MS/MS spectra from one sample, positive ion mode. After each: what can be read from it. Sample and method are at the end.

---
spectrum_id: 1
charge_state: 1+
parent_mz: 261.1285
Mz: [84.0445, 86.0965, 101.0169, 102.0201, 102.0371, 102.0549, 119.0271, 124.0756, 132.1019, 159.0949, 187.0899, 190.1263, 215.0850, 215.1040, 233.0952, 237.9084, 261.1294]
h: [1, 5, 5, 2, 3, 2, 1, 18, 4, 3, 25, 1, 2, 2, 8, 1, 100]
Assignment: Small ions: 102.0549 C4H8NO2+, 86.0965 C5H12N+, 84.0445 C4H6NO+. Often a marker: 86.0965 (leucine or isoleucine immonium); isomers are possible. RT 61 s.

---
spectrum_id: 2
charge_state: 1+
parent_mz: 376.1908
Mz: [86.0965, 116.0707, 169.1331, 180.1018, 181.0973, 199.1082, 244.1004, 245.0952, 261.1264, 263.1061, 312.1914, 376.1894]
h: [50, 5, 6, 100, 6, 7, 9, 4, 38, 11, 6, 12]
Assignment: Small ions: 116.0707 C5H10NO2+, 86.0965 C5H12N+. Often a marker: 86.0965 (leucine or isoleucine immonium); isomers are possible. RT 61 s.

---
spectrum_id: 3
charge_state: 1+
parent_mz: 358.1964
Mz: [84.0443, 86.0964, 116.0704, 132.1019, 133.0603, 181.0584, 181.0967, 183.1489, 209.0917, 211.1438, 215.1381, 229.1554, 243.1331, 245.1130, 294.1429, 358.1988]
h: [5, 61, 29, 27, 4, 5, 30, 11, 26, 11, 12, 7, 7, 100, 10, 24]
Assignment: [M+H]+ of C16H27N3O6; a weak lead is Ile-Pro-Glu, CCC(C)C(N)C(=O)N1CCCC1C(=O)NC(CCC(=O)O)C(=O)O or something close to it. RT 62 s.
Peak formulas, by exact mass: 84.0443: C4H6NO+; 86.0964: C5H12N+; 116.0704: C5H10NO2+; 132.1019: C6H14NO2+; 133.0603: C4H9N2O3+; 181.0967: C9H13N2O2+; 183.1489: C10H19N2O+; 209.0917: C10H13N2O3+; 211.1438: C11H19N2O2+; 215.1381: C10H19N2O3+; 229.1554: C11H21N2O3+; 243.1331: C11H19N2O4+; 245.1130: C10H17N2O5+; 294.1429: C14H20N3O4+; 358.1988: C16H28N3O6+ (precursor)
Ranked candidates for C16H27N3O6 [M+H]+: Ile-Pro-Glu, CCC(C)C(N)C(=O)N1CCCC1C(=O)NC(CCC(=O)O)C(=O)O: 19%; Leu-Pro-Glu, CC(C)CC(N)C(=O)N1CCCC1C(=O)NC(CCC(=O)O)C(=O)O: 16%; not listed: 65%

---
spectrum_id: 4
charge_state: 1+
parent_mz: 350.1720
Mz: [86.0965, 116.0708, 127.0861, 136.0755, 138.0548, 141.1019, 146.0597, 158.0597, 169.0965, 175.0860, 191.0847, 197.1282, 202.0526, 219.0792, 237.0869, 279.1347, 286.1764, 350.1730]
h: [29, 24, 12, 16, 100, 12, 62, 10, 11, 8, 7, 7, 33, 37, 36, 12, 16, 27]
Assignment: C14H28N3O5S+; most likely C14H27N3O5S as [M+H]+. No structure assigned. RT 66 s.
Peak formulas, by exact mass: 86.0965: C5H12N+; 116.0708: C5H10NO2+; 127.0861: C6H11N2O+; 136.0755: C8H10NO+; 138.0548: C7H8NO2+; 141.1019: C7H13N2O+; 146.0597: C9H8NO+; 158.0597: C10H8NO+; 169.0965: C8H13N2O2+; 175.0860: C10H11N2O+; 191.0847: C7H15N2O2S+; 197.1282: C10H17N2O2+; 202.0526: C8H12NO3S+; 219.0792: C8H15N2O3S+; 286.1764: C13H24N3O4+; 350.1730: C14H28N3O5S+ (precursor)

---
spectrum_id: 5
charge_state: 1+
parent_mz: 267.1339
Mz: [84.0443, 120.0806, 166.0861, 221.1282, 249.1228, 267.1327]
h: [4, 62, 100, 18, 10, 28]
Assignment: [M+H]+ of C13H18N2O4; probably H-Thr-Phe-OH, CC(O)C(N)C(=O)NC(Cc1ccccc1)C(=O)O or a near isomer. Class: Carboxylic acids and derivatives. RT 66 s.
Peak formulas, by exact mass: 84.0443: C4H6NO+; 120.0806: C8H10N+; 166.0861: C9H12NO2+; 221.1282: C12H17N2O2+; 249.1228: C13H17N2O3+; 267.1327: C13H19N2O4+ (precursor)
Ranked candidates for C13H18N2O4 [M+H]+: H-Thr-Phe-OH, CC(O)C(N)C(=O)NC(Cc1ccccc1)C(=O)O: 86%; not listed: 14%

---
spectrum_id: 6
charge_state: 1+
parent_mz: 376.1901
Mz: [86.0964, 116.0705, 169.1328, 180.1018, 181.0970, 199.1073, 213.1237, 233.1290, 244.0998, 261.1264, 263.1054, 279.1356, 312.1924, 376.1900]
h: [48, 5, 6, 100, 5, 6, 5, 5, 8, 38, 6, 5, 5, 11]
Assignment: Small ions: 86.0964 C5H12N+. Often a marker: 86.0964 (leucine or isoleucine immonium); isomers are possible. Ranked ion formulas (unconfirmed): C16H30N3O5S+ (score 0.11, explains 95%). RT 67 s.

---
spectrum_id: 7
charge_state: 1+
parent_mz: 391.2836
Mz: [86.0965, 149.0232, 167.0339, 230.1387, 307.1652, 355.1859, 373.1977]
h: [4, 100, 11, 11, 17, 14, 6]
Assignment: [M+H]+ of C24H38O4; a weak lead is Dioctyl Phthalate, CCCCCCCCOC(=O)c1ccccc1C(=O)OCCCCCCCC or something close to it. Class: Benzene and substituted derivatives. RT 67 s.
Peak formulas, by exact mass: 149.0232: C8H5O3+; 167.0339: C8H7O4+

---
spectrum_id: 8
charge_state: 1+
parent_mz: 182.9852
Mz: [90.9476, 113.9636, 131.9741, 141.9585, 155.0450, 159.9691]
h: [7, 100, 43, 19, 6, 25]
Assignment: Likely inorganic or metal-containing ion. RT 67 s.

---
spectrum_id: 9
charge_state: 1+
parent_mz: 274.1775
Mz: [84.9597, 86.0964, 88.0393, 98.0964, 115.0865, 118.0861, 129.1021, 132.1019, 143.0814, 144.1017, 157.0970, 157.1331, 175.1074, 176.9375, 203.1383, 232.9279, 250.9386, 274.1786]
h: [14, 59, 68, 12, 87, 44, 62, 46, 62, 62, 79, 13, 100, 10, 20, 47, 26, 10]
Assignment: C12H24N3O4+; most likely C12H23N3O4 as [M+H]+. No structure assigned. RT 68 s.
Peak formulas, by exact mass: 86.0964: C5H12N+; 88.0393: C3H6NO2+; 98.0964: C6H12N+; 115.0865: C5H11N2O+; 118.0861: C5H12NO2+; 129.1021: C6H13N2O+; 132.1019: C6H14NO2+; 143.0814: C6H11N2O2+; 144.1017: C7H14NO2+; 157.0970: C7H13N2O2+; 157.1331: C8H17N2O+; 175.1074: C7H15N2O3+; 203.1383: C9H19N2O3+; 274.1786: C12H24N3O4+ (precursor)
Ranked candidates for C12H23N3O4 [M+H]+: Ala-Ala-Leu, CC(C)CC(NC(=O)C(C)NC(=O)C(C)N)C(=O)O: 19%; Ala-Ala-Ile, CCC(C)C(NC(=O)C(C)NC(=O)C(C)N)C(=O)O: 14%; not listed: 67%

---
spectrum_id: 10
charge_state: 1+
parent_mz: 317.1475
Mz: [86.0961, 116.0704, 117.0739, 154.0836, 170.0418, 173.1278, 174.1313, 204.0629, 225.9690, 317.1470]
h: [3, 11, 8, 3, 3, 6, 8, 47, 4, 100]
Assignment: C15H22N2NaO4+; most likely C15H22N2O4 as [M+Na]+. No structure assigned. RT 69 s.
Peak formulas, by exact mass: 86.0961: C5H12N+; 116.0704: C5H10NO2+; 154.0836: C6H13NNaO2+; 170.0418: C5H9NNaO4+; 173.1278: C8H17N2O2+; 204.0629: C9H11NNaO3+; 317.1470: C15H22N2NaO4+ (precursor)
Ranked candidates for C15H22N2O4 [M+Na]+: Ile-Tyr, CCC(C)C(N)C(=O)NC(Cc1ccc(O)cc1)C(=O)O: 5%; H-Leu-Tyr-OH, CC(C)CC(N)C(=O)NC(Cc1ccc(O)cc1)C(=O)O: 5%; not listed: 90%

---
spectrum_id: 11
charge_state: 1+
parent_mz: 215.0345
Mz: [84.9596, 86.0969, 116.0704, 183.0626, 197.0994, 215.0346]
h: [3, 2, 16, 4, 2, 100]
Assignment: Unassigned. RT 70 s.

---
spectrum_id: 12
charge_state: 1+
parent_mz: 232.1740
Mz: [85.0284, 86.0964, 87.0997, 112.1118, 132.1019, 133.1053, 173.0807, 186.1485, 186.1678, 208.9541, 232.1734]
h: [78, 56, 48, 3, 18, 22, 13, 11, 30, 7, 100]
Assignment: C11H23N2O3+; most likely C11H22N2O3 as [M+H]+. No structure assigned. What was isolated is the M+1 isotope of that ion. RT 70 s.

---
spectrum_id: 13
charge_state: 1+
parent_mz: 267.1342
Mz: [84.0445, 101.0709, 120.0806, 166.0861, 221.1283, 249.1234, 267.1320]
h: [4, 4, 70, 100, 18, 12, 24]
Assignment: [M+H]+ of C13H18N2O4; probably H-Thr-Phe-OH, CC(O)C(N)C(=O)NC(Cc1ccccc1)C(=O)O or a near isomer. RT 71 s.
Peak formulas, by exact mass: 84.0445: C4H6NO+; 101.0709: C4H9N2O+; 120.0806: C8H10N+; 166.0861: C9H12NO2+; 221.1283: C12H17N2O2+; 249.1234: C13H17N2O3+; 267.1320: C13H19N2O4+ (precursor)
Ranked candidates for C13H18N2O4 [M+H]+: H-Thr-Phe-OH, CC(O)C(N)C(=O)NC(Cc1ccccc1)C(=O)O: 86%; not listed: 14%

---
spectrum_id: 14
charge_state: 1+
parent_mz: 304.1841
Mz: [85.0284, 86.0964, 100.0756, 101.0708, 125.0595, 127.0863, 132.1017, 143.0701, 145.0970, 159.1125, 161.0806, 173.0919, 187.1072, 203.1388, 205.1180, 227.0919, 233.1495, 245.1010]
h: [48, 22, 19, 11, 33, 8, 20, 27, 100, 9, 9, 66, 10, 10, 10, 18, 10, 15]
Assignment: Small ions: 101.0708 C4H9N2O+, 86.0964 C5H12N+, 85.0284 C4H5O2+. Often a marker: 86.0964 (leucine or isoleucine immonium); isomers are possible. RT 71 s.

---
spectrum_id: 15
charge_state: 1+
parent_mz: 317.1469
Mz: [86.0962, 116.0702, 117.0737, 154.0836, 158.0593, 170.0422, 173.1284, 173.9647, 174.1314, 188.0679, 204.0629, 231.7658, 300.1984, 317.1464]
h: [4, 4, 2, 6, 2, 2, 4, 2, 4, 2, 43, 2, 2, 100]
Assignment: C15H22N2NaO4+; most likely C15H22N2O4 as [M+Na]+. No structure assigned. Class: Carboxylic acids and derivatives. RT 75 s.
Peak formulas, by exact mass: 86.0962: C5H12N+; 116.0702: C5H10NO2+; 154.0836: C6H13NNaO2+; 158.0593: C10H8NO+; 170.0422: C5H9NNaO4+; 173.1284: C8H17N2O2+; 188.0679: C9H11NNaO2+; 204.0629: C9H11NNaO3+; 317.1464: C15H22N2NaO4+ (precursor)
Ranked candidates for C15H22N2O4 [M+Na]+: Ile-Tyr, CCC(C)C(N)C(=O)NC(Cc1ccc(O)cc1)C(=O)O: 5%; H-Leu-Tyr-OH, CC(C)CC(N)C(=O)NC(Cc1ccc(O)cc1)C(=O)O: 5%; not listed: 90%

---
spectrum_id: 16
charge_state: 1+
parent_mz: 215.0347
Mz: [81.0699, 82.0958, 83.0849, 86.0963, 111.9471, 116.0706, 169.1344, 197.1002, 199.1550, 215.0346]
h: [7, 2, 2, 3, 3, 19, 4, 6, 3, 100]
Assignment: Unknown. RT 76 s.

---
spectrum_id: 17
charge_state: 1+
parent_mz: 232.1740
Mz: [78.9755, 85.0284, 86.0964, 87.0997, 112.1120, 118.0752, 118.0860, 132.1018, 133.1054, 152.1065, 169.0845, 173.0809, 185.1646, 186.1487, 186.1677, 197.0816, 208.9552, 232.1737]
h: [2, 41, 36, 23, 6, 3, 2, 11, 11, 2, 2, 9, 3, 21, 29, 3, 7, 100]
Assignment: Ion formula probably C11H23N2O3+. What was isolated is the M+1 isotope of that ion. RT 76 s.

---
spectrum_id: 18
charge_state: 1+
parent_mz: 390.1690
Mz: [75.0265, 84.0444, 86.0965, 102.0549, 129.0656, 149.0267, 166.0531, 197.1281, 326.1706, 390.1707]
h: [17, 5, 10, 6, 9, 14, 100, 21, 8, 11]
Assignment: C16H28N3O6S+; most likely C16H27N3O6S as [M+H]+. No structure assigned. Class: Polypeptides. RT 76 s.
Peak formulas, by exact mass: 75.0265: C3H7S+; 84.0444: C4H6NO+; 86.0965: C5H12N+; 102.0549: C4H8NO2+; 129.0656: C5H9N2O2+; 149.0267: C5H9O3S+; 166.0531: C5H12NO3S+; 197.1281: C10H17N2O2+; 326.1706: C15H24N3O5+; 390.1707: C16H28N3O6S+ (precursor)

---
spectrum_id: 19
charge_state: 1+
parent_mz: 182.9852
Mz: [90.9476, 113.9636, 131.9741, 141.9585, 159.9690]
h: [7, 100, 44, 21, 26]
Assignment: Likely inorganic or metal-containing ion. RT 78 s.

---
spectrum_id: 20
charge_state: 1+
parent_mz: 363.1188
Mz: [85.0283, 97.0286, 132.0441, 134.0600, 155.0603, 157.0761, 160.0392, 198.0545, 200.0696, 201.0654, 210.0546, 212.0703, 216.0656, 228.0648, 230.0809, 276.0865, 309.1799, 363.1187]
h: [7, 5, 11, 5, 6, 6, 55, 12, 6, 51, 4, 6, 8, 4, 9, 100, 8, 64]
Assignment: Likely metal adduct ion. RT 78 s.

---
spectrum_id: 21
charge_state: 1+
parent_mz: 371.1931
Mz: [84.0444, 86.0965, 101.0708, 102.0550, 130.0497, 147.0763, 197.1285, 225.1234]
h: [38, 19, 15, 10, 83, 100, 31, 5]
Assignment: C16H27N4O6+; most likely C16H26N4O6 as [M+H]+. No structure assigned. Class: Carboxylic acids and derivatives. RT 79 s.
Peak formulas, by exact mass: 84.0444: C4H6NO+; 86.0965: C5H12N+; 101.0708: C4H9N2O+; 102.0550: C4H8NO2+; 130.0497: C5H8NO3+; 147.0763: C5H11N2O3+; 197.1285: C10H17N2O2+; 225.1234: C11H17N2O3+
Ranked candidates for C16H26N4O6 [M+H]+: CC(C)CC(NC(=O)C1CCC(=O)N1)C(=O)NC(CCC(N)=O)C(=O)O (in silico): 7%; CCC(C)C(NC(=O)C1CCC(=O)N1)C(=O)NC(CCC(N)=O)C(=O)O (in silico): 5%; not listed: 88%

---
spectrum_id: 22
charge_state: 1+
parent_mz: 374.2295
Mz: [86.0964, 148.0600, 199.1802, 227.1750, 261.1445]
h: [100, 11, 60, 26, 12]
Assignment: [M+H]+ of C17H31N3O6; a weak lead is Ile-Ile-Glu, CCC(C)C(N)C(=O)NC(C(=O)NC(CCC(=O)O)C(=O)O)C(C)CC or something close to it. RT 80 s.
Peak formulas, by exact mass: 86.0964: C5H12N+; 148.0600: C5H10NO4+; 199.1802: C11H23N2O+; 227.1750: C12H23N2O2+; 261.1445: C11H21N2O5+
Ranked candidates for C17H31N3O6 [M+H]+: Ile-Ile-Glu, CCC(C)C(N)C(=O)NC(C(=O)NC(CCC(=O)O)C(=O)O)C(C)CC: 16%; Leu-Leu-Glu, CC(C)CC(N)C(=O)NC(CC(C)C)C(=O)NC(CCC(=O)O)C(=O)O: 10%; Ile-Leu-Glu, CCC(C)C(N)C(=O)NC(CC(C)C)C(=O)NC(CCC(=O)O)C(=O)O: 7%; Leu-Ile-Glu, CCC(C)C(NC(=O)C(N)CC(C)C)C(=O)NC(CCC(=O)O)C(=O)O: 5%; not listed: 62%

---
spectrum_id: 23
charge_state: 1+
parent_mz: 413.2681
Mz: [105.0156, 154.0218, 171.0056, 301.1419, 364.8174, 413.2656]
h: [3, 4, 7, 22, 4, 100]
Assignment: Ion formula probably C24H38NaO4+. Class: Benzene and substituted derivatives. RT 81 s.
Peak formulas, by exact mass: 301.1419: C16H22NaO4+; 413.2656: C24H38NaO4+ (precursor)
Ranked candidates for C24H38O4 [M+Na]+: Dioctyl Phthalate, CCCCCCCCOC(=O)c1ccccc1C(=O)OCCCCCCCC: 30%; not listed: 70%

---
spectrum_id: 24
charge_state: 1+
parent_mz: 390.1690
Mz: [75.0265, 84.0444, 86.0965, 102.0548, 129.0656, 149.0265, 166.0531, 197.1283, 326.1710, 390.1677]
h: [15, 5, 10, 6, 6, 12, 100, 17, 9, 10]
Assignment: C16H28N3O6S+; most likely C16H27N3O6S as [M+H]+. No structure assigned. Class: Polypeptides. RT 82 s.
Peak formulas, by exact mass: 75.0265: C3H7S+; 84.0444: C4H6NO+; 86.0965: C5H12N+; 102.0548: C4H8NO2+; 129.0656: C5H9N2O2+; 149.0265: C5H9O3S+; 166.0531: C5H12NO3S+; 197.1283: C10H17N2O2+; 326.1710: C15H24N3O5+; 390.1677: C16H28N3O6S+ (precursor)

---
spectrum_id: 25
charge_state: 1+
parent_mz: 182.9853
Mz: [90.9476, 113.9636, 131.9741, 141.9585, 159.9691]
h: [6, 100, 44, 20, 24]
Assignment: Likely inorganic or metal-containing ion. RT 83 s.

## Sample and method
Organism or sample type: Tunicata
Instrument: Q Exactive
Preparation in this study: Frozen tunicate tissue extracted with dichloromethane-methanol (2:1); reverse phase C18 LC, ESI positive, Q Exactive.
Extract: dichloromethane-methanol (2:1)
Strain: Didemnum sp - Orange
Material: tunicate tissue
Method: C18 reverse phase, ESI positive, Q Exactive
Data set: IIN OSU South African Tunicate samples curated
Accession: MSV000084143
